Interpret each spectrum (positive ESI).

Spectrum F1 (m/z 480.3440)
480.346 999 precursor
104.107 370 C5H14NO+
57.071 130 C4H9+
239.237 73 C16H31O+
86.095 66 C5H12N+
196.069 60
240.093 54
43.017 54 C2H3O+
125.000 48 C2H6O4P+
363.121 47
173.113 46
463.222 46
257.249 38
123.079 34 C8H11O+
45.046 33
279.123 33
60.082 28 C3H10N+
363.261 26
-> C24H51NO6P+; most likely C24H50NO6P as [M+H]+. No structure assigned. Likely class: Glycerophospholipids. Elutes at 4.3 min.

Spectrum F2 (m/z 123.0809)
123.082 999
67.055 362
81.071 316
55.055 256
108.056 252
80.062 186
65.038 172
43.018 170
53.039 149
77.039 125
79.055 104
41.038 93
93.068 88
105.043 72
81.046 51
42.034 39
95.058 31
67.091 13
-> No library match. Formula: undetermined. Neutral losses: C2H2O to 81.071, C2H6O to 77.039. Small ions: 81.071 C6H9+, 79.055 C6H7+, 77.039 C6H5+, 67.055 C5H7+, 65.038 C5H5+, 55.055 C4H7+, 53.039 C4H5+, 43.018 C2H3O+, 41.038 C3H5+. Elutes at 4.4 min.

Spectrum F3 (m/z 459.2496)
45.045 999
119.087 186
59.061 165 C2H7N2+
87.043 100 C4H7O2+
89.059 95
123.079 61
195.097 54 C7H11N6O+
298.248 53
73.026 51
46.050 38
354.243 35
221.134 31
-> Ion formula probably C26H31N6O2+. The call may need more than this one scan. Elutes at 4.4 min.

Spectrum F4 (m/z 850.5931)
832.584 999 C48H83NO8P+
184.073 603 C5H15NO4P+
850.594 277 precursor
833.584 142
419.240 39
115.077 36
792.549 33
-> Likely the lipid PC 40:6;O (C48H84NO9P, [M+H]+). Elutes at 4.1 min.

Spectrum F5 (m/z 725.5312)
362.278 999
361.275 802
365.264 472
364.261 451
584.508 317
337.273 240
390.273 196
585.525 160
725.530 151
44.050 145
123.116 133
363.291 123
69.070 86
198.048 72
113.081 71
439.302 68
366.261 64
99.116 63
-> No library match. Formula: undetermined. Neutral losses: C2H8NO4P to 584.508. Small ions: 113.081 C4H9N4+, 99.116 C7H15+, 69.070 C5H9+, 44.050 C2H6N+. Elutes at 4.0 min.

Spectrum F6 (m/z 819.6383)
761.586 999 C46H82O6P+
184.072 290
760.572 145 C46H81O6P+•
274.275 85 C16H36NO2+
86.097 85 C5H12N+
762.594 78
551.353 67 C31H52O6P+
-> Tentatively the lipid SM 43:6;O2 (C48H87N2O6P, [M+H]+). Elutes at 3.9 min.

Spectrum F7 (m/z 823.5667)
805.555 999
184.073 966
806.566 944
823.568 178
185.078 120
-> Ion formula probably C46H81NO9P+. The selected precursor is its M+1 isotope peak. Elutes at 4.2 min.

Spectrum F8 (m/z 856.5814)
856.583 999 precursor
184.072 290 C9H12O4+•
797.512 111 C47H74O8P+
146.979 92
798.580 77 C48H81NO6P+
186.074 57
209.166 55
798.633 53
697.449 34
385.271 25
185.049 23
711.493 23
228.073 16
673.516 16
799.629 14
393.160 12 C24H26O3P+
579.379 12 C33H56O6P+
320.253 9
-> Ion formula probably C50H83NO8P+. Elutes at 3.6 min.

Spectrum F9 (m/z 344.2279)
89.060 999 C4H9O2+
133.086 548 C6H13O3+
45.034 526 C2H5O+
115.056 183
238.178 83
46.037 61
177.110 57
327.077 55
96.017 52
342.103 35
207.173 33
265.268 30
-> Likely heptaethylene glycol, OCCOCCOCCOCCOCCOCCOCCO or a close isomer (C14H30O8, [M+NH4]+). Likely class: Organooxygen compounds. Elutes at 4.2 min.
Ranked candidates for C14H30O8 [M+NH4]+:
  0.43 heptaethylene glycol, OCCOCCOCCOCCOCCOCCOCCO
  0.57 other

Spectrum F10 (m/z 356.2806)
85.028 999 C4H5O2+
356.278 231 precursor
59.059 118
123.113 105
297.204 100 C17H29O4+
238.183 54
311.287 37
-> Ion formula probably C20H38NO4+. Elutes at 3.6 min.

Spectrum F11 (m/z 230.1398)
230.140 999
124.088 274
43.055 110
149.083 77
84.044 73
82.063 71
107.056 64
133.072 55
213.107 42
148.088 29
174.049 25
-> Ion formula C12H16N5+; adduct and structure open. This scan alone may not settle the call. Elutes at 3.5 min.

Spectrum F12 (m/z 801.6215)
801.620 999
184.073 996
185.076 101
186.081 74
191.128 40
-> Ion formula probably C45H87NO8P+. Elutes at 3.8 min.

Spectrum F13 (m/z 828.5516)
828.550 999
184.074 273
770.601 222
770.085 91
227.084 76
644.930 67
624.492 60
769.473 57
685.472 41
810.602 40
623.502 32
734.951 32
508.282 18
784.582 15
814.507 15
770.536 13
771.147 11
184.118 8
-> C48H79NO8P+; most likely C48H78NO8P as [M+H]+. No structure assigned. Elutes at 3.7 min.

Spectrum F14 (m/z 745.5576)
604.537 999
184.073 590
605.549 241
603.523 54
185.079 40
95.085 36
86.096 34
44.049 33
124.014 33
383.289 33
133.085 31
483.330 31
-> Ion formula probably C41H79NO8P+. The selected precursor is its M+1 isotope peak. Elutes at 4.2 min.

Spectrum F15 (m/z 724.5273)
361.275 999 C23H37O3+
364.262 371
337.272 264 C21H37O3+
583.507 259 C39H67O3+
362.279 172
724.520 163 precursor
95.084 133
129.072 98
119.085 78 C9H11+
221.150 76
81.069 73 C6H9+
121.064 70 C8H9O+
365.264 66
44.051 60
484.281 60 C25H43NO6P+
135.117 56 C10H15+
60.081 54 C3H10N+
706.512 53 C41H73NO6P+
-> C41H75NO7P+; most likely C41H74NO7P as [M+H]+. No structure assigned. Likely class: Glycerophospholipids. Elutes at 4.1 min.

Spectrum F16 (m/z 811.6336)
184.073 999 C5H15NO4P+
185.075 50
753.450 32
-> Ion formula probably C46H88N2O7P+. Elutes at 4.4 min.

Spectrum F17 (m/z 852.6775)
852.679 999 precursor
184.074 682 C5H15NO4P+
794.607 562 C46H85NO7P+
795.612 90
227.085 52 C18H11+
185.073 37
228.066 27 C13H10NO3+
-> C50H95NO7P+; most likely C50H94NO7P as [M+H]+. No structure assigned. Likely class: Glycerophospholipids. Elutes at 3.5 min.

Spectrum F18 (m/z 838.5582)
838.552 999 precursor
184.072 866 C5H15NO4P+
820.542 172 C46H79NO9P+
86.097 126 C5H12N+
821.557 48
797.156 46
162.956 43
780.559 37
508.998 37
751.455 37 C41H68O10P+
829.802 33
720.455 27
600.307 27
822.500 26
803.663 26
779.461 26
-> C46H81NO10P+; most likely C46H80NO10P as [M+H]+. No structure assigned. Likely class: Glycerophospholipids. Elutes at 4.4 min.

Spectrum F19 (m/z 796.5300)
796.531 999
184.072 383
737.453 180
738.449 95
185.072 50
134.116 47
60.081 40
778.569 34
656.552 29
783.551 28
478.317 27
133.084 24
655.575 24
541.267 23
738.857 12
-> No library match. Formula: undetermined. Neutral losses: C3H9N to 737.453. Small ions: 60.081 C3H10N+. Elutes at 4.0 min.

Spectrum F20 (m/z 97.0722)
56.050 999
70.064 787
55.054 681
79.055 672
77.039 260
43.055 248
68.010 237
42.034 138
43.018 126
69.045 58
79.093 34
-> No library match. Formula: undetermined. Elutes at 4.5 min.

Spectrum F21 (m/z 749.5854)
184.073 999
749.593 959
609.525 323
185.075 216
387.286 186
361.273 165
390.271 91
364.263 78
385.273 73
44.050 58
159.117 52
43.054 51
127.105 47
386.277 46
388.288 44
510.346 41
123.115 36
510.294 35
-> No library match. Formula: undetermined. Small ions: 159.117 C12H15+, 44.050 C2H6N+, 43.054 C3H7+. Elutes at 4.0 min.

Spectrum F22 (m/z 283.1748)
45.034 999 C2H5O+
89.060 329 C4H9O2+
133.084 120
177.088 83
137.094 47
73.040 30
-> [M+H]+ of C12H26O7; best candidate, uncertain: Hexaethylene glycol, OCCOCCOCCOCCOCCOCCO. The call may need more than this one scan. Elutes at 4.1 min.
Ranked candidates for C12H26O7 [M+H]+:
  0.57 Hexaethylene glycol, OCCOCCOCCOCCOCCOCCO
  0.43 other

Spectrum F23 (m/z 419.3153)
149.024 999 C8H5O3+
71.086 921 C5H11+
85.102 686 C6H13+
57.070 673 C4H9+
59.060 498
43.055 356 C3H7+
74.097 129
45.044 116
93.070 113 C7H9+
253.176 111
119.087 107
100.112 103
101.109 69
163.148 61 C12H19+
55.053 59 C4H7+
152.149 52
373.129 49
-> C26H43O4+; most likely C26H42O4 as [M+H]+. No structure assigned. Likely class: Benzene and substituted derivatives. Elutes at 4.3 min.
Ranked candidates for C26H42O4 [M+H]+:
  0.30 Diisononyl phthalate, CC(C)CCCCCCOC(=O)c1ccccc1C(=O)OCCCCCCC(C)C
  0.05 Bis(3,5,5-trimethylhexyl) phthalate, CC(CCOC(=O)c1ccccc1C(=O)OCCC(C)CC(C)(C)C)CC(C)(C)C
  0.03 bis(2,4-dimethylheptyl) benzene-1,2-dicarboxylate, CCCC(C)CC(C)COC(=O)c1ccccc1C(=O)OCC(C)CC(C)CCC
  0.62 other

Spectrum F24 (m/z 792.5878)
184.072 999 C9H12O4+•
651.536 339
130.094 265
186.075 209
187.079 184
44.049 145 C2H6N+
775.074 115
653.024 109
734.614 101
733.521 83 C43H74O7P+
605.428 59
-> Ion formula probably C46H83NO7P+. Elutes at 3.9 min.

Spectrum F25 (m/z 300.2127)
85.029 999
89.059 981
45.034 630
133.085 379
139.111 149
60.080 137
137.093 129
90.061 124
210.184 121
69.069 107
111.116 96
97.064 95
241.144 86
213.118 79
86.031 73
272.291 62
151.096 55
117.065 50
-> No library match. Formula: undetermined. Small ions: 89.059 C4H9O2+, 85.029 C4H5O2+, 69.069 C5H9+, 60.080 C3H10N+, 45.034 C2H5O+. Often a marker: 89.059 (polyethylene glycol unit), 85.029 (the acylcarnitine marker); isomers are possible. Elutes at 4.2 min.

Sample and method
Source: Homo sapiens
Instrument: 6545 Q-TOF LC/MS
Dose: 2 uL injection
Data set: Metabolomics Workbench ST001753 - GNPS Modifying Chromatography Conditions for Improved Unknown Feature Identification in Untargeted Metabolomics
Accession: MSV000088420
